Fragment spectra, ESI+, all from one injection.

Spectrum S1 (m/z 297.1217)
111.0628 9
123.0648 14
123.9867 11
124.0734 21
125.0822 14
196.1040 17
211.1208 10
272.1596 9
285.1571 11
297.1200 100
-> Precursor loses C3H2O3 to 211.1208. By mass alone: 125.0822 C5H9N4+. Retention time: 218 s.

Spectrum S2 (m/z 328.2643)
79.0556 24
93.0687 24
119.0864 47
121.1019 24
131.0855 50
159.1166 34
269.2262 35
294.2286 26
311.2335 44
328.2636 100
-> Fragment formulas: 269.2262 C20H29+, 131.0855 C10H11+, 119.0864 C9H11+. Best ion formula, uncertain: C22H34NO+. Retention time: 396 s.

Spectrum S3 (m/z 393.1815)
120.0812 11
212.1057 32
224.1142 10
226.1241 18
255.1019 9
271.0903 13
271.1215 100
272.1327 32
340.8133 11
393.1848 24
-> Peaks explained: 226.1241 C15H16NO+, 120.0812 C8H10N+. Best ion formula, uncertain: C23H25N2O4+. (p = 0.56). Retention time: 183 s.

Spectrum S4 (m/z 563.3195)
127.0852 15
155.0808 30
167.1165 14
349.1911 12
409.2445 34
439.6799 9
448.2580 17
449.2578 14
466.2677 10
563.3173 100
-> Unknown. Retention time: 141 s.

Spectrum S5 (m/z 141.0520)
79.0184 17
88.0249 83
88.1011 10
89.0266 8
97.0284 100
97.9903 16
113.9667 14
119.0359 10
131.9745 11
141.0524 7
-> Unassigned. Retention time: 49 s.

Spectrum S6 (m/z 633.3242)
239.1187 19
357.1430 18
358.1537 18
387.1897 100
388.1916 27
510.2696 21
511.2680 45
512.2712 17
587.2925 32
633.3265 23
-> The ion is C32H50NaO11+. Another ion of the same compound would help confirm this. Retention time: 233 s.

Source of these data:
Organism or sample type: Homo sapiens
Mass spectrometer: impact
Study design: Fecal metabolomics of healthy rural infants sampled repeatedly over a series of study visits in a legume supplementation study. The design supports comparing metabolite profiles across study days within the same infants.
Clinical group: healthy
Method: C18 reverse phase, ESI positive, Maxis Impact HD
Time: day 6
Material: feces
Extract: ethanol-water (9:1)
Project: Malawi Legume Study
Tags: Stool, metabolomics
